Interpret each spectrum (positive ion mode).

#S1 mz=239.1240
163.075 100 C10H11O2+
193.042 23
105.034 14 C7H5O+
221.148 12
151.040 9 C8H7O3+
221.095 8
123.006 8
197.072 6
179.110 6
221.192 5
Which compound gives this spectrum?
Ion C13H19O4+, likely [M+H]+ of C13H18O4; structure open. A better scan would help confirm this. (p = 0.83). Retention 16.6 min.
Chance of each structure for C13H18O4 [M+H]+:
- 1-(1-hydroxypropan-2-yloxy)propan-2-yl benzoate, CC(CO)OCC(C)OC(=O)c1ccccc1 10%
- 1-(2-hydroxypropoxy)propan-2-yl benzoate, CC(O)COCC(C)OC(=O)c1ccccc1 8%
- other 82%

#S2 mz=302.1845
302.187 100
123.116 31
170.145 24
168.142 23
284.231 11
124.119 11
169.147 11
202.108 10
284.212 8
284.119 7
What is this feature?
Losses from the precursor: C5H8O4 to 170.145. Retention 16.6 min.

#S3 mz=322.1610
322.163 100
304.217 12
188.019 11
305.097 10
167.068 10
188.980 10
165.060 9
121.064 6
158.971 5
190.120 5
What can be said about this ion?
Losses from the precursor: C5H8O4 to 190.120. Retention 16.6 min.

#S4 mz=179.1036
179.106 100 precursor
137.062 20 C8H9O2+
161.098 12 C11H13O+
151.117 6
133.103 5 C10H13+
161.136 4
151.074 4
91.067 3
90.067 3
123.041 3
What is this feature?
Ion formula probably C11H15O2+. (p = 0.69). Retention 16.7 min.

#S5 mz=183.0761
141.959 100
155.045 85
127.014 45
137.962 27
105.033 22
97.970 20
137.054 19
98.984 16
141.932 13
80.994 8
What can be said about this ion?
Losses from the precursor: C2H4 to 155.045, C4H8 to 127.014. Retention 16.7 min.

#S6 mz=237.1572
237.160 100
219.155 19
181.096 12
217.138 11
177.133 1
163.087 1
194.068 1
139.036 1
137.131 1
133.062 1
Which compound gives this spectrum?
Ion formula probably C13H21N2O2+. Retention 16.7 min.

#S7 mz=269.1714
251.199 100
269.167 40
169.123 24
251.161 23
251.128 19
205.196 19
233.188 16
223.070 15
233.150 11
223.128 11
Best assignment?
Ion formula probably C15H25O4+. The call may need more than this one scan. Retention 16.7 min.

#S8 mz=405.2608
351.234 100 C24H31O2+
369.243 80 C24H33O3+
387.247 60
323.237 53 C23H31O+
305.232 33 C16H33O5+
405.261 21 precursor
333.220 15 C24H29O+
323.023 13
143.098 9
277.220 7 C18H29O2+
What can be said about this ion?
Likely 3a-7,12-diketo-cholanic-acid, CC(CCC(=O)O)C1CCC2C3C(=O)CC4CC(O)CCC4(C)C3CC(=O)C12C or a close isomer (C24H36O5, [M+H]+). Class: Steroids and steroid derivatives. (p = 0.71). Retention 16.7 min.
Chance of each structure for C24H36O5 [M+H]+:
- 3a-7,12-diketo-cholanic-acid, CC(CCC(=O)O)C1CCC2C3C(=O)CC4CC(O)CCC4(C)C3CC(=O)C12C 32%
- 3alpha,11-Dihydroxy-12-oxo-5beta-chol-9(11)-en-24-oic Acid, CC(CCC(=O)O)C1CCC2C3CCC4CC(O)CCC4(C)C3=C(O)C(=O)C12C 7%
- other 61%

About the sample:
MS platform: TripleTOF 5600
Study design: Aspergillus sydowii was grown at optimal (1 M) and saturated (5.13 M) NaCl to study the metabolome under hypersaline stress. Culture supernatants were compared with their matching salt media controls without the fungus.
Preparation in this study: Cell-free supernatant lyophilized, extracted with cold acetone, resuspended in water:acetonitrile 95:5. Phenyl-Hexyl nanoLC, TripleTOF 5600+ ESI positive, data-dependent acquisition.
Run details: treatment: 1 M NaCl (optimal); run type: medium control; method: TripleTOF 5600+ positive, Phenyl-Hexyl nanoLC; material: culture medium
Dataset: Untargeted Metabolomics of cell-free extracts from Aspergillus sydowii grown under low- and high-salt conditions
